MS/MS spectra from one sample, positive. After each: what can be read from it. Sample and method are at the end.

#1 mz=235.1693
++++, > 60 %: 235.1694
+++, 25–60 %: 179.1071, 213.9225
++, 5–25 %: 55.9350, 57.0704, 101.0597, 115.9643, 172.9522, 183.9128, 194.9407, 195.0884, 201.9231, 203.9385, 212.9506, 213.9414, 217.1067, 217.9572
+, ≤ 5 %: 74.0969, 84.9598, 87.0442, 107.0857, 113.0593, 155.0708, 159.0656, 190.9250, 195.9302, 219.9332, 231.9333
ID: Likely formula C15H22O2 ([M+H]+, ion C15H23O2+). Retention 1.8 min.

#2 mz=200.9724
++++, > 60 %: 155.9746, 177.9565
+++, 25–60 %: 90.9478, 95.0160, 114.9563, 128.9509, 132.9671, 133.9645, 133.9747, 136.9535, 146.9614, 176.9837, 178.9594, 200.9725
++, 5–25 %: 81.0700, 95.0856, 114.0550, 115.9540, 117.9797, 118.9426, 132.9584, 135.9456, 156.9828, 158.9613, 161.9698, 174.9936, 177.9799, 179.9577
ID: Reads as inorganic or metal-containing ion. Retention 1.9 min.

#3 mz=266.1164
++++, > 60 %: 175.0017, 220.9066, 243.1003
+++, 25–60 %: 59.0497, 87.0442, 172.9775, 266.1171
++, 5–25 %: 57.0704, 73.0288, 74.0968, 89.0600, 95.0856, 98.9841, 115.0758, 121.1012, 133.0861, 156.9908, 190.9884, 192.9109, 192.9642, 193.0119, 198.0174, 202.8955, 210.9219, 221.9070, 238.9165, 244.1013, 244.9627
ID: Fragments with one fitting formula: 121.1012 C9H13+, 115.0758 C6H11O2+, 95.0856 C7H11+, 89.0600 C4H9O2+, 87.0442 C4H7O2+, 74.0968 C4H12N+, 73.0288 C3H5O2+, 59.0497 C3H7O+, 57.0704 C4H9+. No confident formula. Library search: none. Retention 1.9 min.

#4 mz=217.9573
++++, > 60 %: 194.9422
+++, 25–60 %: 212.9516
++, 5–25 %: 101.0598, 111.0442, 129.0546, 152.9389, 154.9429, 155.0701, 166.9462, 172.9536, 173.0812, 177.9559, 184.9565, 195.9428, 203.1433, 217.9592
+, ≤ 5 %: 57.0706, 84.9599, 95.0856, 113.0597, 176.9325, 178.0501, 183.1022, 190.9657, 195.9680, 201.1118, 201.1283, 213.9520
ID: Reads as inorganic or metal-containing ion. Retention 1.9 min.

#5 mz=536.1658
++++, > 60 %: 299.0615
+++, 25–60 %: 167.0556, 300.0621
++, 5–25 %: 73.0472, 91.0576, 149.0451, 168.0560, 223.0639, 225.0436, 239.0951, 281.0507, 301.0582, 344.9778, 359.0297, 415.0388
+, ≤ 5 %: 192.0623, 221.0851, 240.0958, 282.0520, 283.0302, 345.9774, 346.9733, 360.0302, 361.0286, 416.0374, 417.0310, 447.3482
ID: Reads as siloxane background ion. Retention 1.9 min.

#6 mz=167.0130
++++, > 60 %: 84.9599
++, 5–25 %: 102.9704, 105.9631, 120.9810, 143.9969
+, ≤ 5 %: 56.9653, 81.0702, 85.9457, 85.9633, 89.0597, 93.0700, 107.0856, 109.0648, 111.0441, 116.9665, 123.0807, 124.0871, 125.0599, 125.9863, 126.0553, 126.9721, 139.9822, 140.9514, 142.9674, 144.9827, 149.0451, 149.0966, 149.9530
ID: Reads as inorganic or metal-containing ion. Retention 1.9 min.

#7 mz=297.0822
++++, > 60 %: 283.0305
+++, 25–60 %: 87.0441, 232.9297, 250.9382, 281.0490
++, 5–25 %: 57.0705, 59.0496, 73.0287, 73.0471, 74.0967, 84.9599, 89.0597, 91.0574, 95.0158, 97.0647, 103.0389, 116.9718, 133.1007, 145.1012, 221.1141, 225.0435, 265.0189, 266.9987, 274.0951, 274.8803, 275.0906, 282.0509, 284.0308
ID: Fragments with one fitting formula: 133.1007 C10H13+, 103.0389 C4H7O3+, 89.0597 C4H9O2+, 87.0441 C4H7O2+, 74.0967 C4H12N+, 73.0287 C3H5O2+, 59.0496 C3H7O+, 57.0705 C4H9+. No confident formula. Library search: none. Retention 1.9 min.

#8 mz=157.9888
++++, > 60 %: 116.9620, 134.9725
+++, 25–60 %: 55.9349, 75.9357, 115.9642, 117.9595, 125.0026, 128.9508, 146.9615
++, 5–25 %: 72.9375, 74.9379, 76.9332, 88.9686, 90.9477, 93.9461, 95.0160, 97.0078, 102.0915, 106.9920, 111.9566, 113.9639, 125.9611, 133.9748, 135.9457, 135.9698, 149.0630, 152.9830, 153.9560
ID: Reads as inorganic or metal-containing ion. Retention 1.9 min.

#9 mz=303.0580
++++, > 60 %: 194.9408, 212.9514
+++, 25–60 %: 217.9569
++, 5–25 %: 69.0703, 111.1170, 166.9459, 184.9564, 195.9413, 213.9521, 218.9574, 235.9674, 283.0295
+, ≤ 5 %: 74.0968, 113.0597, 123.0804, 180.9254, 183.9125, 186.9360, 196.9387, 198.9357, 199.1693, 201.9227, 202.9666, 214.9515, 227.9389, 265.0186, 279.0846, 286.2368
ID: Reads as inorganic or metal-containing ion. Retention 1.9 min.

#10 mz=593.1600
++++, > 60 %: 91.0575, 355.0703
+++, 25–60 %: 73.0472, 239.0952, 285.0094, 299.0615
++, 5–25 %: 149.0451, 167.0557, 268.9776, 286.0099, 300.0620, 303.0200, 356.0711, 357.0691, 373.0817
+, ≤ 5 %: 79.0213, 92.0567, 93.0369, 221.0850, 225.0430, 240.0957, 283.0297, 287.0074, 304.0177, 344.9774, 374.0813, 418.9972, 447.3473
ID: Reads as siloxane background ion. Retention 1.9 min.

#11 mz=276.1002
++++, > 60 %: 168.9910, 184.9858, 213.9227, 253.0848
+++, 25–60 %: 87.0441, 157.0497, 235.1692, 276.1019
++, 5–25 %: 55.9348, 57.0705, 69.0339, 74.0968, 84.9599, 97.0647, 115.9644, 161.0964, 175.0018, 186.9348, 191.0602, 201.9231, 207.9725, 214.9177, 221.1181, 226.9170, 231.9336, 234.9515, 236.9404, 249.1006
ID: Fragments with one fitting formula: 87.0441 C4H7O2+, 74.0968 C4H12N+, 69.0339 C4H5O+, 57.0705 C4H9+. No confident formula. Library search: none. Retention 1.9 min.

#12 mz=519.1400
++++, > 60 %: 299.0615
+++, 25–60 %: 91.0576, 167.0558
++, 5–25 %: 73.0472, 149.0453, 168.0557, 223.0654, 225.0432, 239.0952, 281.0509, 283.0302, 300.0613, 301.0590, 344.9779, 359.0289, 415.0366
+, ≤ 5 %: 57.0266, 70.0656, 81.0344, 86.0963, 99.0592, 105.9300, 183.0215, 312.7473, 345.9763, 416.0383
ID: Reads as siloxane background ion. Retention 2.0 min.

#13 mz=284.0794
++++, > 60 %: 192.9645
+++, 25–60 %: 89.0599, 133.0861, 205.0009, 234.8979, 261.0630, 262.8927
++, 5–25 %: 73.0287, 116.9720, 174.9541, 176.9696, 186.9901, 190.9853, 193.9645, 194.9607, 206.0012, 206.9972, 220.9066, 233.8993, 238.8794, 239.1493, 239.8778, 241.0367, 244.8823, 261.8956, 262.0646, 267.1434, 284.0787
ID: Fragments with one fitting formula: 89.0599 C4H9O2+, 73.0287 C3H5O2+. No confident formula. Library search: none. Retention 2.0 min.

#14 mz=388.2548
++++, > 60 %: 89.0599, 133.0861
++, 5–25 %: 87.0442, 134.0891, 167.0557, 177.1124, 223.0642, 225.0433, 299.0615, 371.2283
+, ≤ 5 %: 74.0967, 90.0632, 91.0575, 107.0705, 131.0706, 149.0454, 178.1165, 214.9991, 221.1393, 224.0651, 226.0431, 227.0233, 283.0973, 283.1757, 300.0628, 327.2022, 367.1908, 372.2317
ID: Likely Octaethylene glycol, OCCOCCOCCOCCOCCOCCOCCOCCO (C16H34O9, [M+NH4]+). Class: Organooxygen compounds. Retention 2.0 min.
Peak formulas, by exact mass: 87.0442 C4H7O2+ | 89.0599 C4H9O2+ from *CCOCCO | 133.0861 C6H13O3+ from *CCOCCOCCO | 167.0557 C5H11O6+ | 177.1124 C8H17O4+ from *CCOCCOCCOCCO | 371.2283 C16H35O9+ loss of NH3
Possible structures for C16H34O9 [M+NH4]+ (probability): Octaethylene glycol, OCCOCCOCCOCCOCCOCCOCCOCCO: 0.87 | none of these: 0.13

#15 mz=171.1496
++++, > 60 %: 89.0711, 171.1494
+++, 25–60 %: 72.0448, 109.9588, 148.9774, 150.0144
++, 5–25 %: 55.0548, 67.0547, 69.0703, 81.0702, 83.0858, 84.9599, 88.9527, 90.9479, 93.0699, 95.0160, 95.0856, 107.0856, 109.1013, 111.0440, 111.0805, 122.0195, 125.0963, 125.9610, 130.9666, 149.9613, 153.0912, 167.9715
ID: Likely formula C9H18N2O ([M+H]+, ion C9H19N2O+). Retention 2.0 min.
Peak formulas, by exact mass: 55.0548 C4H7+ loss of C5H12N2O | 67.0547 C5H7+ loss of C4H12N2O | 69.0703 C5H9+ loss of C4H10N2O | 72.0448 C3H6NO+ loss of C6H13N | 81.0702 C6H9+ loss of C3H10N2O | 83.0858 C6H11+ loss of C3H8N2O | 89.0711 C3H9N2O+ loss of C6H10 | 93.0699 C7H9+ loss of C2H10N2O | 95.0856 C7H11+ loss of C2H8N2O | 107.0856 C8H11+ loss of CH8N2O | 109.1013 C8H13+ loss of CH6N2O | 111.0805 C7H11O+ loss of C2H8N2 | 125.0963 C8H13O+ loss of CH6N2 | 171.1494 C9H19N2O+ (precursor)

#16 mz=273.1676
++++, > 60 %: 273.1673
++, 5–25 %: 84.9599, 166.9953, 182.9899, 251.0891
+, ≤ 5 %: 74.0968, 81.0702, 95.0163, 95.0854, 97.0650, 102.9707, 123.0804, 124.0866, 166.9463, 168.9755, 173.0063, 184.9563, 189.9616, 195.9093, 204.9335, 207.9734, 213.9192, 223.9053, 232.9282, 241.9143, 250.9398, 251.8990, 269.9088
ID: Composition C12H26NaO5+; not identified further. Another ion of the same compound would help confirm this. Retention 2.0 min.

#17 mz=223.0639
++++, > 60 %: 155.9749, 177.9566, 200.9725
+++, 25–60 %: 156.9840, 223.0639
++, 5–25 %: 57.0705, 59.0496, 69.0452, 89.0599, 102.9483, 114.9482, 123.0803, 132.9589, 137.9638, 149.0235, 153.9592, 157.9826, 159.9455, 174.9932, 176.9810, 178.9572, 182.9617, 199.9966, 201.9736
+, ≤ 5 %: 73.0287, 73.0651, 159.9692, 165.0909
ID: Fragments with one fitting formula: 89.0599 C4H9O2+, 69.0452 C3H5N2+, 59.0496 C3H7O+, 57.0705 C4H9+. No confident formula. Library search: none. Retention 2.0 min.

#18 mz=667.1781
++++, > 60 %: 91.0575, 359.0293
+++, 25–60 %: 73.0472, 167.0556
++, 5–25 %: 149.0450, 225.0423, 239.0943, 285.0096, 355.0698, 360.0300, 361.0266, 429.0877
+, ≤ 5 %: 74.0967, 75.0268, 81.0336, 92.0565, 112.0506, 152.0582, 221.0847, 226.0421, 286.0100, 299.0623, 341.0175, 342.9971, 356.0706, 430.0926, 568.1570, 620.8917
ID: Reads as siloxane background ion. Retention 2.0 min.

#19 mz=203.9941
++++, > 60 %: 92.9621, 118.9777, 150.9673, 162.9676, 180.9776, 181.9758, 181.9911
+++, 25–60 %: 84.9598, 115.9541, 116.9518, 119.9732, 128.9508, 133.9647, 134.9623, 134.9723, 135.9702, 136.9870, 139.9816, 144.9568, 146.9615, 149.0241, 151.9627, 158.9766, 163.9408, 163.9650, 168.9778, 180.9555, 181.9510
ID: Reads as inorganic or metal-containing ion. Retention 2.0 min.

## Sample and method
Instrument: Q Exactive
Preparation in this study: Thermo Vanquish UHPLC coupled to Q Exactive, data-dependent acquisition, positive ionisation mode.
Sample: method: Q Exactive, Vanquish, DDA, positive mode
Dataset: cyclic peptide 94NPD2 - positive mode
MassIVE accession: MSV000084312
